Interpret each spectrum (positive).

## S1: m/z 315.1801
97.0655 / 999 C6H9O+
123.0810 / 443 C8H11O+
109.0654 / 318 C7H9O+
95.0862 / 300 C7H11+
101.0604 / 291 C5H9O2+
111.0448 / 276 C6H7O2+
115.0759 / 273 C6H11O2+
139.0759 / 271 C8H11O2+
257.0695 / 261
99.0448 / 260 C5H7O2+
121.1017 / 260 C9H13+
230.0244 / 257
130.1595 / 249
88.0223 / 243
Identity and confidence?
Tentative composition C16H27O6+. Confidence 0.65. It comes off at 8.0 min.

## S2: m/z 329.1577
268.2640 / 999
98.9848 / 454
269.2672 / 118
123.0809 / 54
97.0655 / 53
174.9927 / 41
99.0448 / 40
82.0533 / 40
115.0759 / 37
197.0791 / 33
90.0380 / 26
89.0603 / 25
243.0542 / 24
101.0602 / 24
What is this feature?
Tentative composition C14H26NaO7+. This ion alone may not settle the call. Much of the strong signal is not assigned to this ion. It comes off at 8.0 min.

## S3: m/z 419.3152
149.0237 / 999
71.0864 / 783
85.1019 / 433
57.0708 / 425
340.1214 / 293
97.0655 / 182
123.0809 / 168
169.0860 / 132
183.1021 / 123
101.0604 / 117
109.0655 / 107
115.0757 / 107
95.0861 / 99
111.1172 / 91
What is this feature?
Ranked ion formulas (unconfirmed): C26H43O4+ 0.60. Assuming C26H43O4+: main product ions: 183.1021 C10H15O3+, 169.0860 C9H13O3+, 149.0237 C8H5O3+, 123.0809 C8H11O+, 115.0757 C6H11O2+, 111.1172 C8H15+, 109.0655 C7H9O+, 101.0604 C5H9O2+, 97.0655 C6H9O+, 95.0861 C7H11+, 85.1019 C6H13+, 71.0864 C5H11+, 57.0708 C4H9+. It comes off at 8.0 min.

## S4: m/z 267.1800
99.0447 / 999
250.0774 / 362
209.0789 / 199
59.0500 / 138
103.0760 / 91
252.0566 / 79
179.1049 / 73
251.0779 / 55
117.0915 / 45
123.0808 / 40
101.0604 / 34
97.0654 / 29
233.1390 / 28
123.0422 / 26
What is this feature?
Low-mass fragments fit 103.0760 C5H11O2+, 59.0500 C3H7O+. It comes off at 8.0 min.

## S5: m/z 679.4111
89.0604 / 999 C4H9O2+ from *CCOCCO
133.0863 / 312 C6H13O3+ from *CCOCCOCCO
87.0448 / 197 C4H7O2+
86.0972 / 77
70.0660 / 57
309.2795 / 55 C20H37O2+
177.1129 / 46 C8H17O4+ from *CCOCCOCCOCCO
59.0499 / 31
129.1028 / 30
120.0811 / 29
90.0638 / 28
110.0717 / 27
72.0816 / 27
73.0655 / 27
What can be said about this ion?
[M+H]+ of C30H62O16, probably HO-PEG15-OH, OCCOCCOCCOCCOCCOCCOCCOCCOCCOCCOCCOCCOCCOCCOCCO. Likely class: Organooxygen compounds. Confidence 0.84. It comes off at 8.0 min.
Chance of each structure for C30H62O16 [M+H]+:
  0.84 HO-PEG15-OH, OCCOCCOCCOCCOCCOCCOCCOCCOCCOCCOCCOCCOCCOCCOCCO
  0.16 not listed

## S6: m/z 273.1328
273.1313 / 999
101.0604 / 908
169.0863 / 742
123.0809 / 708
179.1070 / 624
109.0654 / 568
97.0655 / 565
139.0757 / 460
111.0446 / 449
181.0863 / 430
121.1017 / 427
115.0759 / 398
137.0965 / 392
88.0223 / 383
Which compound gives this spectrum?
Ranked ion formulas (unconfirmed): C13H21O6+ 0.49. Low-mass fragments fit 137.0965 C9H13O+, 123.0809 C8H11O+, 121.1017 C9H13+, 115.0759 C6H11O2+, 111.0446 C6H7O2+, 109.0654 C7H9O+, 101.0604 C5H9O2+, 97.0655 C6H9O+. It comes off at 8.0 min.

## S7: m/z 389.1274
110.0719 / 999 C5H8N3+ histidine immonium
170.0968 / 299
174.0918 / 243
343.1229 / 172 C17H19N4O2S+ (CH2O2 lost)
171.1046 / 159
261.0696 / 127 C13H13N2O2S+
389.1288 / 111 C18H21N4O4S+ precursor
83.0611 / 98 C4H7N2+ from *Cc1cnc[nH]1
234.0585 / 71
202.0868 / 57 C12H12NO2+
172.1124 / 54 C12H14N+ from *c1cccc2c(N(C)C)cccc12
186.0920 / 44 C12H12NO+
252.0694 / 43 C12H14NO3S+
234.0226 / 37
Best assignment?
[M+H]+ of C18H20N4O4S, probably CN(C)c1cccc2c(S(=O)(=O)NC(Cc3cnc[nH]3)C(=O)O)cccc12. Likely class: Naphthalenes. Confidence 0.72. It comes off at 8.0 min.
Chance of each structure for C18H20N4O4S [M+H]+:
  0.72 CN(C)c1cccc2c(S(=O)(=O)NC(Cc3cnc[nH]3)C(=O)O)cccc12
  0.28 not listed

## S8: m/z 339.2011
59.0500 / 999 C3H7O+
113.0603 / 889 C6H9O2+
89.0604 / 861 C4H9O2+
133.0864 / 370 C6H13O3+
117.0916 / 253 C6H13O2+
73.0292 / 252 C3H5O2+
97.0654 / 243 C6H9O+
83.0863 / 214 C6H11+
97.1019 / 194 C7H13+
80.0552 / 186
95.0862 / 179 C7H11+
69.0707 / 174 C5H9+
205.1075 / 173 C9H17O5+
102.0684 / 158
Best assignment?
Tentative composition C15H31O8+. Confidence 0.78. It comes off at 8.1 min.

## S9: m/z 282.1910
131.0708 / 999 C6H11O3+
59.0500 / 384 C3H7O+
123.0810 / 356 C8H11O+
97.0655 / 192 C6H9O+
115.0759 / 186 C6H11O2+
89.0605 / 147 C4H9O2+
117.0916 / 146 C6H13O2+
223.0953 / 124
95.0862 / 120 C7H11+
83.0863 / 108 C6H11+
69.0707 / 105 C5H9+
127.0758 / 104 C7H11O2+
73.0293 / 102 C3H5O2+
81.0707 / 102 C6H9+
Annotation?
Tentative composition C12H28NO6+. This ion alone may not settle the call. Confidence 0.62. It comes off at 8.1 min.

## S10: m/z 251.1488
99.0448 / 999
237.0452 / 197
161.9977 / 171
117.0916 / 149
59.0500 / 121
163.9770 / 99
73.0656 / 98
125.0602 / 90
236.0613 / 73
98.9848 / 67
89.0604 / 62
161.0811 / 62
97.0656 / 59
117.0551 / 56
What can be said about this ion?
Ranked ion formulas (unconfirmed): C11H23O6+ 0.36. Low-mass fragments fit 117.0916 C6H13O2+, 117.0551 C5H9O3+, 97.0656 C6H9O+, 89.0604 C4H9O2+, 73.0656 C4H9O+, 59.0500 C3H7O+. It comes off at 8.1 min.

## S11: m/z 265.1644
131.0707 / 999 C6H11O3+
59.0500 / 433 C3H7O+
123.0809 / 401 C8H11O+
101.0604 / 278 C5H9O2+
97.0655 / 194 C6H9O+
73.0292 / 191 C3H5O2+
194.9413 / 151
115.0759 / 148 C6H11O2+
121.1017 / 135 C9H13+
127.0758 / 135 C7H11O2+
99.0447 / 120 C5H7O2+
95.0862 / 118 C7H11+
213.1127 / 111 C11H17O4+ (CH8O2 lost)
113.0603 / 111 C6H9O2+
What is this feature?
Likely formula C12H24O6 ([M+H]+, ion C12H25O6+). Confidence 0.71. It comes off at 8.1 min.

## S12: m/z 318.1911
115.0759 / 999 C6H11O2+
195.0680 / 836
89.0605 / 753 C4H9O2+
97.0655 / 637 C6H9O+
123.0810 / 554 C8H11O+
139.0759 / 331 C8H11O2+
109.0652 / 330 C7H9O+
113.0604 / 276 C6H9O2+
101.0605 / 263 C5H9O2+
172.0650 / 253
169.0864 / 242 C9H13O3+
73.0293 / 233 C3H5O2+
95.0862 / 230 C7H11+
111.0447 / 215 C6H7O2+
Which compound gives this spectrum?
Likely formula C15H24O6 ([M+NH4]+, ion C15H28NO6+). This scan alone may not settle the call. Confidence 0.84. It comes off at 8.1 min.

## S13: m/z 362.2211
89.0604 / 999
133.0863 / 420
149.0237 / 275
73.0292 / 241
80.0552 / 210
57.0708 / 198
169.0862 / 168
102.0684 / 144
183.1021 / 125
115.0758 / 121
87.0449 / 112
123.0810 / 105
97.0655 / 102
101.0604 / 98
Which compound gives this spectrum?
Low-mass fragments fit 133.0863 C6H13O3+, 123.0810 C8H11O+, 115.0758 C6H11O2+, 101.0604 C5H9O2+, 97.0655 C6H9O+, 89.0604 C4H9O2+, 87.0449 C4H7O2+, 73.0292 C3H5O2+, 57.0708 C4H9+. It comes off at 8.1 min.

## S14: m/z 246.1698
169.0863 / 999 C9H13O3+ (C3H11NO lost)
109.0654 / 717 C7H9O+
123.0810 / 669 C8H11O+
101.0604 / 610 C5H9O2+
131.0707 / 439 C6H11O3+
170.0897 / 270
115.0759 / 255 C6H11O2+
59.0500 / 230 C3H7O+
121.1016 / 215 C9H13+
97.0655 / 205 C6H9O+
110.0687 / 119
111.0446 / 112 C6H7O2+
141.0914 / 105 C8H13O2+
95.0863 / 99 C7H11+
Which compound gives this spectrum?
Likely formula C12H20O4 ([M+NH4]+, ion C12H24NO4+). Confidence 0.84. It comes off at 8.1 min.

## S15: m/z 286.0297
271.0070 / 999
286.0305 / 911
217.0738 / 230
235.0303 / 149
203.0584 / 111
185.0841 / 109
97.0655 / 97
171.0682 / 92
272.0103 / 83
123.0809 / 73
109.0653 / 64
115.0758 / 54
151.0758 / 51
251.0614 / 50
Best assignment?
Ranked ion formulas (unconfirmed): C12H13ClNO3S+ 0.26. It comes off at 8.1 min.

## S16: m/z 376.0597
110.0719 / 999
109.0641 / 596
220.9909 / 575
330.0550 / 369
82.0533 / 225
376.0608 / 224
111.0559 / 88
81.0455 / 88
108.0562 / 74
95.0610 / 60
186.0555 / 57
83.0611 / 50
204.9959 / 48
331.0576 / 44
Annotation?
Ranked ion formulas (unconfirmed): C16H14N3O6S+ 0.69. Top candidate: [M+H]+ of C16H13N3O6S. Assuming C16H14N3O6S+: main product ions: 330.0550 C15H12N3O4S+, 111.0559 C5H7N2O+, 110.0719 C5H8N3+, 108.0562 C5H6N3+, 95.0610 C5H7N2+, 83.0611 C4H7N2+, 81.0455 C4H5N2+. Losses from the precursor: CH2O2 to 330.0550. It comes off at 8.1 min.

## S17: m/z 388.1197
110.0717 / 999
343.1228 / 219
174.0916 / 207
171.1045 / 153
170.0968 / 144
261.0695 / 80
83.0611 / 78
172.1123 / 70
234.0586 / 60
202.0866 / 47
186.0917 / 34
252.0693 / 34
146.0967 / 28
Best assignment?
Low-mass fragments fit 172.1123 C12H14N+, 110.0717 C5H8N3+, 83.0611 C4H7N2+. It comes off at 8.1 min.

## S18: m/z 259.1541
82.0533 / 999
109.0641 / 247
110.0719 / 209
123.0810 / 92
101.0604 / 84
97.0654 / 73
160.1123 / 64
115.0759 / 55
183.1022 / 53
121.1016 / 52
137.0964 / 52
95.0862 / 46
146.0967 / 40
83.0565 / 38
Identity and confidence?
Tentative composition C13H23O5+. The call may need more than this one scan. Much of the strong signal is not assigned to this ion. It comes off at 8.1 min.

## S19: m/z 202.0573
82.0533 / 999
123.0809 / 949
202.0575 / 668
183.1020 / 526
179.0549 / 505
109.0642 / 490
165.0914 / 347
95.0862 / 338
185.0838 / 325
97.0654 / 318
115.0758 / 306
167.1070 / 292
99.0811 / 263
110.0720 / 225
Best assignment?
Unknown. It comes off at 8.1 min.

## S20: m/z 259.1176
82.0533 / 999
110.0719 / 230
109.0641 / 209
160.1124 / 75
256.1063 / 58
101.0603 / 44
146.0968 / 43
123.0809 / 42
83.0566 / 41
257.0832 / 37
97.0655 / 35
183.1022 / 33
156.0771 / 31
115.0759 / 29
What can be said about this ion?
Low-mass fragments fit 160.1124 C11H14N+, 110.0719 C5H8N3+. It comes off at 8.1 min.

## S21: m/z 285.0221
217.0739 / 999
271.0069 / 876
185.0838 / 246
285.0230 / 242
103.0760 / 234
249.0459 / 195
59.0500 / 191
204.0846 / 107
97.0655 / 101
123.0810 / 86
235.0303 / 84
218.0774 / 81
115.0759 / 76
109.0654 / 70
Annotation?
Reads as metal adduct ion. Confidence 0.50. It comes off at 8.1 min.

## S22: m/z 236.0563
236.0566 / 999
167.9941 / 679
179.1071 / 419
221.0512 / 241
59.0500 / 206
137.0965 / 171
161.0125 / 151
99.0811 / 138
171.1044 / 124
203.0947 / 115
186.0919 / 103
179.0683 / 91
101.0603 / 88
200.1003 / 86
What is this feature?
Losses from the precursor: C5H8 to 167.9941. It comes off at 8.1 min.

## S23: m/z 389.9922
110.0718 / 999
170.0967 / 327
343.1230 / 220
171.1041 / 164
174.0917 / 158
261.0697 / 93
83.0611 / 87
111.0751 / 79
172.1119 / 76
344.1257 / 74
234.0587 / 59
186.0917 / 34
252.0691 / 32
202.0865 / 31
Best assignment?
Ranked ion formulas (unconfirmed): C16H13BrN3O2S+ 0.09. Low-mass fragments fit 110.0718 C5H8N3+, 83.0611 C4H7N2+. It comes off at 8.1 min.

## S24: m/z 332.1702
195.0680 / 999
169.0863 / 689 C9H13O3+
109.0653 / 406 C7H9O+
97.0655 / 229 C6H9O+
172.0650 / 221
123.0810 / 200 C8H11O+
88.0222 / 196
101.0603 / 191 C5H9O2+
82.0532 / 156
110.0723 / 142
170.0894 / 137
95.0862 / 128 C7H11+
115.0759 / 125 C6H11O2+
196.0671 / 119
Best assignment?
Tentative composition C15H26NO7+. Confidence 0.51. It comes off at 8.1 min.

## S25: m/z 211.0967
164.0532 / 999
59.0500 / 871 C3H7O+
151.0758 / 430 C9H11O2+ (C2H4O2 lost)
131.0735 / 400
193.0864 / 353 C11H13O3+ (H2O lost)
123.0810 / 333 C8H11O+ (C3H4O3 lost)
153.0551 / 312 C8H9O3+ (C3H6O lost)
109.0654 / 306 C7H9O+
149.0298 / 288
165.0914 / 281 C10H13O2+ (CH2O2 lost)
77.0920 / 244
105.0341 / 233 C7H5O+
117.0915 / 223
149.0602 / 223 C9H9O2+ (C2H6O2 lost)
Which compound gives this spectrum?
Ion formula C11H15O4+; adduct and structure open. Confidence 0.99. It comes off at 8.1 min.

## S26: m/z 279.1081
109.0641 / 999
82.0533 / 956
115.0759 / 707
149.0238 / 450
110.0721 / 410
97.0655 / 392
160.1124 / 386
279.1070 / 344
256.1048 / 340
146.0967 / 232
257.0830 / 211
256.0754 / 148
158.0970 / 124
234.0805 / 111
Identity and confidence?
Low-mass fragments fit 115.0759 C6H11O2+, 110.0721 C5H8N3+, 97.0655 C6H9O+. It comes off at 8.1 min.

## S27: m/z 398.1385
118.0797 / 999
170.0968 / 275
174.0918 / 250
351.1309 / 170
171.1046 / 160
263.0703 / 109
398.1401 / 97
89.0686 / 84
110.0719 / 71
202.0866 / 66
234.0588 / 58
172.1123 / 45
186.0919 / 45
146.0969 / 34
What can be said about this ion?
Low-mass fragments fit 110.0719 C5H8N3+. It comes off at 8.1 min.

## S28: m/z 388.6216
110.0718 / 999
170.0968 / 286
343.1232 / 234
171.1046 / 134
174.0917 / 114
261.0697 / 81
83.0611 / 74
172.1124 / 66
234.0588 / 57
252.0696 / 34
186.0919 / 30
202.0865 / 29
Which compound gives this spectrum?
Low-mass fragments fit 172.1124 C12H14N+, 110.0718 C5H8N3+, 83.0611 C4H7N2+. It comes off at 8.1 min.

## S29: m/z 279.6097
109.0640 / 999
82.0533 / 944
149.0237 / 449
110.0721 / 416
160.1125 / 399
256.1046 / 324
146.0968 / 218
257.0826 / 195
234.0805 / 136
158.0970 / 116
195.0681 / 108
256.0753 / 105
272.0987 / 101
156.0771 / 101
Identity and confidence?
Unknown. It comes off at 8.1 min.

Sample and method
Source given for the study: environmental samples
Sample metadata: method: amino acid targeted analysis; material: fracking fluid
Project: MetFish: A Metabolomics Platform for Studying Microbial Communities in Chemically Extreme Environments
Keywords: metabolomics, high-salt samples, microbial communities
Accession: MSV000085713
